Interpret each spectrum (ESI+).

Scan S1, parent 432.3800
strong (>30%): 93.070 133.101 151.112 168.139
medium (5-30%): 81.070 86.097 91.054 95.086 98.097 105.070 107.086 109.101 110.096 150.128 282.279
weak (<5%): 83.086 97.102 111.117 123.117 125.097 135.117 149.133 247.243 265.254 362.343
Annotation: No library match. Ranked ion formulas (unconfirmed): C23H50N3O4+ (score 0.34, explains 92%). Low-mass fragments fit 150.128 C10H16N+, 133.101 C10H13+, 110.096 C7H12N+, 109.101 C8H13+, 107.086 C8H11+, 105.070 C8H9+, 98.097 C6H12N+, 95.086 C7H11+, 93.070 C7H9+, 91.054 C7H7+, 86.097 C5H12N+, 81.070 C6H9+. Elutes at 704 s.

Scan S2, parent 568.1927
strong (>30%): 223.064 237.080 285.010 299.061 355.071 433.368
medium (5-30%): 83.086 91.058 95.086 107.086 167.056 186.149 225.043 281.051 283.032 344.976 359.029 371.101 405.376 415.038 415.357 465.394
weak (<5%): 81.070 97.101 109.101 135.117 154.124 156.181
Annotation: Likely siloxane background ion. (p = 0.95). Elutes at 707 s.

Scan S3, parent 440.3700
strong (>30%): 81.070 [C6H9+] 111.044 [C6H7O2+] 121.101 [C9H13+] 141.091 [C8H13O2+] 167.107 [C10H15O2+] 345.316 [C24H41O+ (H10NNaO3 lost)] 373.311 409.332 [C23H46NaO4+ (CH5N lost)]
medium (5-30%): 83.086 [C6H11+] 95.086 [C7H11+] 97.101 [C7H13+] 107.086 [C8H11+] 109.065 [C7H9O+] 109.101 [C8H13+] 111.117 [C8H15+] 123.117 [C9H15+] 125.133 [C9H17+] 127.076 [C7H11O2+] 135.117 [C10H15+] 181.122 [C11H17O2+] 223.242 [C16H31+] 317.321 [C23H41+] 355.300 372.166 377.341 [C23H46NaO2+ (CH5NO2 lost)] 391.321 405.335 423.347 [C24H48NaO4+ (NH3 lost)]
Annotation: Ion formula probably C24H51NNaO4+. Another ion of the same compound would help confirm this. (p = 0.65). Elutes at 707 s.

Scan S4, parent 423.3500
strong (>30%): 81.070 [C6H9+] 83.086 [C6H11+] 95.086 [C7H11+] 97.101 [C7H13+] 107.086 [C8H11+] 109.101 [C8H13+] 111.044 [C6H7O2+] 111.117 [C8H15+] 121.101 [C9H13+] 123.117 [C9H15+] 141.091 [C8H13O2+] 167.107 [C10H15O2+] 345.316 [C24H41O+ (C2H6O3 lost)] 373.313 [C25H41O2+ (CH6O2 lost)]
medium (5-30%): 85.101 [C6H13+] 93.070 [C7H9+] 109.065 [C7H9O+] 127.076 [C7H11O2+] 135.117 [C10H15+] 181.123 [C11H17O2+] 223.243 [C16H31+] 261.260 317.323 [C23H41+] 327.307 [C24H39+ (C2H8O4 lost)] 391.320 [C25H43O3+ (CH4O lost)] 405.331 405.376 409.332 [C25H45O4+ (CH2 lost)]
Annotation: C26H47O4+; most likely C26H46O4 as [M+H]+. No structure assigned. A better scan would help confirm this. (p = 0.73). Elutes at 708 s.

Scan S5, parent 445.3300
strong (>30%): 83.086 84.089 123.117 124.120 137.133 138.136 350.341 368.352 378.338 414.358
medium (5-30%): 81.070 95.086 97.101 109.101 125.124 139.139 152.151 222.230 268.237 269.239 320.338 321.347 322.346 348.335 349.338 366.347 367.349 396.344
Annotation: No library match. No confident formula. Low-mass fragments fit 137.133 C10H17+, 123.117 C9H15+, 109.101 C8H13+, 97.101 C7H13+, 95.086 C7H11+, 83.086 C6H11+, 81.070 C6H9+. Elutes at 709 s.

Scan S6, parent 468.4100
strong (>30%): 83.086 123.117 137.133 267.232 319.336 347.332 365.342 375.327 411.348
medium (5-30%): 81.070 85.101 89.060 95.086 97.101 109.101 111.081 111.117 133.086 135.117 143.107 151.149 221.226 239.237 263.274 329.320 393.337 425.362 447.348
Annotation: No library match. No confident formula. Low-mass fragments fit 151.149 C11H19+, 137.133 C10H17+, 135.117 C10H15+, 123.117 C9H15+, 111.117 C8H15+, 109.101 C8H13+, 97.101 C7H13+, 95.086 C7H11+, 89.060 C4H9O2+, 85.101 C6H13+, 83.086 C6H11+, 81.070 C6H9+. Possible markers: 89.060 (polyethylene glycol unit). Elutes at 709 s.

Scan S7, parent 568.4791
strong (>30%): 89.060 133.086
medium (5-30%): 83.086 [C6H11+] 85.101 [C6H13+] 97.101 [C7H13+] 111.117 [C8H15+] 117.091 [C6H13O2+] 177.112 313.310 327.202 [C14H31O8+] 551.452 [C30H63O8+ (NH3 lost)]
weak (<5%): 87.044 99.117 221.140 283.176 357.338 415.359 433.371 447.349 568.474 [precursor]
Annotation: Tentatively CCCCCCCCCCCCCCCCOCCOCCOCCOCCOCCOCCOCCO or a related isomer (C30H62O8, [M+NH4]+). Class: Organooxygen compounds. (p = 0.70). Elutes at 710 s.
Structure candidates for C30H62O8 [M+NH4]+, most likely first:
  CCCCCCCCCCCCCCCCOCCOCCOCCOCCOCCOCCOCCO: 0.70
  none of these: 0.30

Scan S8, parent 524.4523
strong (>30%): 89.060 133.086
medium (5-30%): 83.086 [C6H11+] 85.101 [C6H13+] 97.101 [C7H13+] 100.112 142.159 177.113 283.175 [C12H27O7+] 313.311 507.426 [C28H59O7+ (NH3 lost)]
weak (<5%): 99.117 109.101 111.117 117.091 195.122 317.211 371.163 492.419
Annotation: Tentatively CCCCCCCCCCCCCCCCOCCOCCOCCOCCOCCOCCO or a related isomer (C28H58O7, [M+NH4]+). Class: Organooxygen compounds. (p = 0.56). Elutes at 712 s.
Structure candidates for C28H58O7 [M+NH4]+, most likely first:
  CCCCCCCCCCCCCCCCOCCOCCOCCOCCOCCOCCO: 0.56
  none of these: 0.44

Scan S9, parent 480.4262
strong (>30%): 89.060 133.086
medium (5-30%): 85.101 [C6H13+] 97.101 [C7H13+] 177.112 239.149 [C10H23O6+] 371.163 463.400 [C26H55O6+ (NH3 lost)]
weak (<5%): 83.086 [C6H11+] 99.117 111.117 117.091 151.097 [C6H15O4+] 195.123 313.310 447.348
Annotation: Tentatively 2-[2-[2-[2-(2-hexadecoxyethoxy)ethoxy]ethoxy]ethoxy]ethanol, CCCCCCCCCCCCCCCCOCCOCCOCCOCCOCCO or a related isomer (C26H54O6, [M+NH4]+). (p = 0.69). Elutes at 712 s.
Structure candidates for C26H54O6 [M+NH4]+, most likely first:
  2-[2-[2-[2-(2-hexadecoxyethoxy)ethoxy]ethoxy]ethoxy]ethanol, CCCCCCCCCCCCCCCCOCCOCCOCCOCCOCCO: 0.69
  none of these: 0.31

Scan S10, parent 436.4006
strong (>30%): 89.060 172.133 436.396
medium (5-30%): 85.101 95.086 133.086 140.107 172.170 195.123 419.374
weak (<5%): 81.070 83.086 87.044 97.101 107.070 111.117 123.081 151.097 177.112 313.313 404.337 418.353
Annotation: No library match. No confident formula. Precursor loses NH3 to 419.374. Low-mass fragments fit 107.070 C4H11O3+, 97.101 C7H13+, 95.086 C7H11+, 89.060 C4H9O2+, 85.101 C6H13+, 81.070 C6H9+. Possible markers: 89.060 (polyethylene glycol unit). Elutes at 713 s.

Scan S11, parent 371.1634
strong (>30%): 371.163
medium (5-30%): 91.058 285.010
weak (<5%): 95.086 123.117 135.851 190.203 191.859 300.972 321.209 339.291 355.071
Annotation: Likely siloxane background ion. (p = 0.95). Elutes at 719 s.

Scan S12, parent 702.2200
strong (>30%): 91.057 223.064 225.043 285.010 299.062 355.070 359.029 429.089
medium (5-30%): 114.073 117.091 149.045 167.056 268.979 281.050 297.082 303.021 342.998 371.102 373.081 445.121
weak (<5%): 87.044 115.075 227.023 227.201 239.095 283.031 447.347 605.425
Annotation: Likely siloxane background ion. (p = 0.95). Elutes at 719 s.

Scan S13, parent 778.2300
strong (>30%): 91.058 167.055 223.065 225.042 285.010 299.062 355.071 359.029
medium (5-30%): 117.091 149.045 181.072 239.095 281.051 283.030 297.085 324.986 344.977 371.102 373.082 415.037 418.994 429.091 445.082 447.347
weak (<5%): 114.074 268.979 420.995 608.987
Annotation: Likely siloxane background ion. (p = 0.95). Elutes at 720 s.

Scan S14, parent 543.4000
strong (>30%): 278.292 543.402 [precursor]
medium (5-30%): 83.086 [C6H11+] 95.086 [C7H11+] 97.101 [C7H13+] 109.101 [C8H13+] 111.117 [C8H15+] 113.060 [C6H9O2+] 123.117 [C9H15+] 124.121 136.050 192.112 209.227 [C15H29+] 238.262 277.289 [C20H37+] 338.314 388.366 406.376 416.361 434.371 445.329 466.398 494.393
weak (<5%): 210.230 337.311 [C22H41O2+] 405.374 [C27H49O2+] 448.393 [C29H52O3+•] 476.382
Annotation: C32H56NaO5+; most likely C32H56O5 as [M+Na]+. No structure assigned. Another ion of the same compound would help confirm this. (p = 0.77). Elutes at 723 s.

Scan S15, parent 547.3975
strong (>30%): 192.112 547.398 [precursor]
medium (5-30%): 224.102 293.173 [C15H26NaO4+]
weak (<5%): 107.047 [C5H8NaO+] 140.044 168.039 191.105 207.099 [C10H16NaO3+] 233.138 291.157 [C15H24NaO4+] 292.165 515.375 [C30H52NaO5+ (CH4O lost)]
Annotation: C31H56NaO6+; most likely C31H56O6 as [M+Na]+. No structure assigned. (p = 0.88). Elutes at 723 s.

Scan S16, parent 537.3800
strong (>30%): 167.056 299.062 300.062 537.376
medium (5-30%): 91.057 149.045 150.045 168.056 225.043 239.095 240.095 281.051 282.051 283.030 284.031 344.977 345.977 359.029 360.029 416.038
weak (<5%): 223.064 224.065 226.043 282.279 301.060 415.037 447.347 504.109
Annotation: Likely siloxane background ion. (p = 0.95). Elutes at 724 s.

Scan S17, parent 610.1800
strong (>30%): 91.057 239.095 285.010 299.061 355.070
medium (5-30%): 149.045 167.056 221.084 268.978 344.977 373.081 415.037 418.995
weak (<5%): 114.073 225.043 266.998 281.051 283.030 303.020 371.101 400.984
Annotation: Likely siloxane background ion. (p = 0.95). Elutes at 725 s.

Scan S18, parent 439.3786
strong (>30%): 83.086 [C6H11+] 371.163
medium (5-30%): 81.070 [C6H9+] 95.086 [C7H11+] 97.101 [C7H13+] 109.101 [C8H13+] 123.117 [C9H15+] 137.132 [C10H17+] 151.148 [C11H19+] 253.253 [C17H33O+] 281.248 [C18H33O2+] 333.352 [C24H45+] 361.347 [C25H45O+ (C2H6O3 lost)] 379.357 [C25H47O2+ (C2H4O2 lost)] 389.342 [C26H45O2+ (CH6O2 lost)]
weak (<5%): 85.101 111.117 [C8H15+] 135.117 143.107 [C8H15O2+] 165.164 235.242 239.238 277.290 343.337 347.331
Annotation: Ion formula probably C27H51O4+. (p = 0.67). Elutes at 725 s.

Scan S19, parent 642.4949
strong (>30%): 151.112 [C10H15O+] 219.139 [C14H19O2+] 345.316 [C24H41O+] 455.389 473.400 483.384 501.395 505.426 [C32H57O4+] 533.421 [C33H57O5+] 565.448 [C34H61O6+ (C2H7NO2 lost)]
medium (5-30%): 83.086 [C6H11+] 95.086 [C7H11+] 97.101 [C7H13+] 109.101 [C8H13+] 113.060 [C6H9O2+] 121.101 [C9H13+] 123.117 [C9H15+] 191.143 [C13H19O+] 277.289 [C20H37+] 305.284 [C21H37O+] 317.321 [C23H41+] 371.164 405.339 [C26H45O3+] 437.379 487.413 515.409 [C33H55O4+] 529.389 [C33H53O5+] 593.440 [C35H61O7+ (CH7NO lost)]
Annotation: C36H68NO8+; most likely C36H64O8 as [M+NH4]+. No structure assigned. (p = 0.85). Elutes at 727 s.

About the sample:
Source given for the study: environmental samples
MS platform: Q Exactive
Study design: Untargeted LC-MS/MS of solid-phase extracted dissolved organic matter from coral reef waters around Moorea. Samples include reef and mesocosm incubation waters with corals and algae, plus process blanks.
Setting: coral reef, Moorea
Material: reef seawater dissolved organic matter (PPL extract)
Extract: solid-phase extraction (PPL)
Dataset: Environmental Metabolomics from coral reef DOM from Moorea
MassIVE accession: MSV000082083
